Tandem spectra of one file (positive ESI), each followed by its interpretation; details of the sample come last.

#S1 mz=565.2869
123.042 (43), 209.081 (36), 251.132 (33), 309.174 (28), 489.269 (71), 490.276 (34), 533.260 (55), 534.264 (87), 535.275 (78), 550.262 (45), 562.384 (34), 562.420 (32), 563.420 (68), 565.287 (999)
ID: Neutral losses: CH2O to 535.275, CH4O to 533.260. Elutes at 8.4 min.

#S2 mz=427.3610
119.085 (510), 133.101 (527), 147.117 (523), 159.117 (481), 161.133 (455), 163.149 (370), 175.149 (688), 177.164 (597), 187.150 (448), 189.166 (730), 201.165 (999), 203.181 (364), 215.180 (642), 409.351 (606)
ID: Best ion formula, uncertain: C29H47O2+. This scan alone may not settle the call. Elutes at 8.1 min.
Fragment ions: 215.180 C16H23+ | 203.181 C15H23+ | 201.165 C15H21+ | 177.164 C13H21+ | 175.149 C13H19+ | 163.149 C12H19+ | 161.133 C12H17+ | 159.117 C12H15+ | 147.117 C11H15+ | 133.101 C10H13+ | 119.085 C9H11+

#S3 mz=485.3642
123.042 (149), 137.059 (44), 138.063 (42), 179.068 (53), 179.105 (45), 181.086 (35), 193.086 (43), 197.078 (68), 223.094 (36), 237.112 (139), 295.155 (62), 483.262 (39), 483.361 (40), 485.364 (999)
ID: Best ion formula, uncertain: C29H50NaO4+. Another ion of the same compound would help confirm this. Elutes at 9.3 min.
Fragment ions: 193.086 C11H13O3+ | 181.086 C10H13O3+ | 137.059 C8H9O2+

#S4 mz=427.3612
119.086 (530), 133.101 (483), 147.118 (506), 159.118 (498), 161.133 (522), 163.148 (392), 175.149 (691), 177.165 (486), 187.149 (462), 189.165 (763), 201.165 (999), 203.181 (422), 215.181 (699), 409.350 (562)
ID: Best ion formula, uncertain: C29H47O2+. This scan alone may not settle the call. Elutes at 8.1 min.
Fragment ions: 409.350 C29H45O+ loss of H2O | 215.181 C16H23+ | 203.181 C15H23+ | 201.165 C15H21+ | 189.165 C14H21+ | 187.149 C14H19+ | 177.165 C13H21+ | 175.149 C13H19+ | 163.148 C12H19+ | 161.133 C12H17+ | 159.118 C12H15+ | 147.118 C11H15+ | 133.101 C10H13+ | 119.086 C9H11+

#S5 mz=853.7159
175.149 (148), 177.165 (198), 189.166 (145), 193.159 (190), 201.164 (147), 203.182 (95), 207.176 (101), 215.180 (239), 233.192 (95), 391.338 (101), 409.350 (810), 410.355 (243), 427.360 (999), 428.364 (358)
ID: Best ion formula, uncertain: C58H93O4+. Elutes at 8.1 min.
Fragment ions: 427.360 C29H47O2+ | 409.350 C29H45O+ | 391.338 C29H43+ | 215.180 C16H23+ | 207.176 C14H23O+ | 201.164 C15H21+ | 193.159 C13H21O+ | 175.149 C13H19+

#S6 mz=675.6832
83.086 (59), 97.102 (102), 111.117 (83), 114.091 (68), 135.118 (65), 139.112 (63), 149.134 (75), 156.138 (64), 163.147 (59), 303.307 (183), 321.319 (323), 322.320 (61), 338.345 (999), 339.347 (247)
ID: The ion is C44H87N2O2+. Elutes at 9.1 min.

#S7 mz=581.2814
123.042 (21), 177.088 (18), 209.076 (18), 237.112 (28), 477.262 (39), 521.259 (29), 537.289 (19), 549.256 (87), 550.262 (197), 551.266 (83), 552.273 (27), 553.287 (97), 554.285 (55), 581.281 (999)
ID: Neutral losses: CO to 553.287, CH4O to 549.256, C2H4O2 to 521.259. Elutes at 8.4 min.

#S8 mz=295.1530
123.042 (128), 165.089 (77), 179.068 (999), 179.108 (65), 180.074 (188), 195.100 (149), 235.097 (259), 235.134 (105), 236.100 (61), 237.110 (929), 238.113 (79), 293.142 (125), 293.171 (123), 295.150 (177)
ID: Best ion formula, uncertain: C14H24NaO5+. Elutes at 9.7 min.

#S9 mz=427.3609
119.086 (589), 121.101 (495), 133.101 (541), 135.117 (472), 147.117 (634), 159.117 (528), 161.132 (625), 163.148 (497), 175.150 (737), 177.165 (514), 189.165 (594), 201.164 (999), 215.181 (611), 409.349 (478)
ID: Best ion formula, uncertain: C29H47O2+. This scan alone may not settle the call. Elutes at 8.3 min.
Fragment ions: 409.349 C29H45O+ loss of H2O | 215.181 C16H23+ | 201.164 C15H21+ | 189.165 C14H21+ | 177.165 C13H21+ | 175.150 C13H19+ | 163.148 C12H19+ | 161.132 C12H17+ | 159.117 C12H15+ | 147.117 C11H15+ | 135.117 C10H15+ | 133.101 C10H13+ | 121.101 C9H13+ | 119.086 C9H11+

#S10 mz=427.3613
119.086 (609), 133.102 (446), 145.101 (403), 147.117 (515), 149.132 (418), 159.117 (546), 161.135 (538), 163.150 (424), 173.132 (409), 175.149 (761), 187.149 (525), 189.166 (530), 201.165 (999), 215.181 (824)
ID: Ranked ion formulas (unconfirmed): C23H47N4O3+ 0.14. Elutes at 8.4 min.

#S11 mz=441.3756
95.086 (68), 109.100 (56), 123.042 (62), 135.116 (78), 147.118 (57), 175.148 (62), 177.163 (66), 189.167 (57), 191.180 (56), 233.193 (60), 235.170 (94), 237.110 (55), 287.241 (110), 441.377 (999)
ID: The ion is C30H49O2+. Class: Prenol lipids. Elutes at 8.8 min.
Fragment ions: 235.170 C15H23O2+ | 191.180 C14H23+ | 177.163 C13H21+ | 175.148 C13H19+ | 147.118 C11H15+ | 135.116 C10H15+ | 109.100 C8H13+ | 95.086 C7H11+

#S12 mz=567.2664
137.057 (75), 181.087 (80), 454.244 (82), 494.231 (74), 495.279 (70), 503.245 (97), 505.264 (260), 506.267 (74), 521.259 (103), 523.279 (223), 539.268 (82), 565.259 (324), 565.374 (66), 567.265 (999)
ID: Neutral losses: CO to 539.268, CO2 to 523.279, CH2O2 to 521.259, CH2O2 + H2O to 503.245. Ranked ion formulas (unconfirmed): C31H39N2O8+ 0.13. Elutes at 8.5 min.

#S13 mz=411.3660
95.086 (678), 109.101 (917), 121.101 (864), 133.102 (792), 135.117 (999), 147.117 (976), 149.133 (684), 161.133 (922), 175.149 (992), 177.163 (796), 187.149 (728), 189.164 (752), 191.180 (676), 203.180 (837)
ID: C29H47O+; most likely C29H46O as [M+H]+. No structure assigned. Elutes at 8.2 min.
Possible structures for C29H46O [M+H]+ (probability): CC1(C)CCC2CCC3(C)C(=CCC4C5(C)CCC(=O)C(C)(C)C5CCC43C)C2C1 (0.20) | CC1CCC2(C)CCC3(C)C(=CCC4C5(C)CCC(=O)C(C)C5CCC43C)C2C1C (0.03) | none of these (0.77)
Fragment ions: 203.180 C15H23+ | 191.180 C14H23+ | 189.164 C14H21+ | 187.149 C14H19+ | 177.163 C13H21+ | 175.149 C13H19+ | 161.133 C12H17+ | 149.133 C11H17+ | 147.117 C11H15+ | 135.117 C10H15+ | 133.102 C10H13+ | 121.101 C9H13+ | 109.101 C8H13+ | 95.086 C7H11+

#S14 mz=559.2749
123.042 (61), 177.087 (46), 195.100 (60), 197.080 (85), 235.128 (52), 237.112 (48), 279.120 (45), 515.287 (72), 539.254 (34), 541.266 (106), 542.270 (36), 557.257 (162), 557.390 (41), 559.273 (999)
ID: Neutral losses: H2O to 541.266, CO2 to 515.287. Ranked ion formulas (unconfirmed): C28H39N4O8+ 0.18; C33H39N2O6+ 0.09. Elutes at 8.4 min.

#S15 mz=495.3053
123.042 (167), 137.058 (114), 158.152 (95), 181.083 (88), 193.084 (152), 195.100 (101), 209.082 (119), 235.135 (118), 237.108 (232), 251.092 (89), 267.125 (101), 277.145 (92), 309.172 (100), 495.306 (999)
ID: Ranked ion formulas (unconfirmed): C26H43N2O7+ 0.08. Elutes at 9.1 min.

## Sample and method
Species: Ceratotherium simum simum
MS platform: maXis
Preparation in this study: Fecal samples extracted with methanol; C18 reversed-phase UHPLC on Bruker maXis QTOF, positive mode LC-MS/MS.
Extract: methanol
Material: feces
Method: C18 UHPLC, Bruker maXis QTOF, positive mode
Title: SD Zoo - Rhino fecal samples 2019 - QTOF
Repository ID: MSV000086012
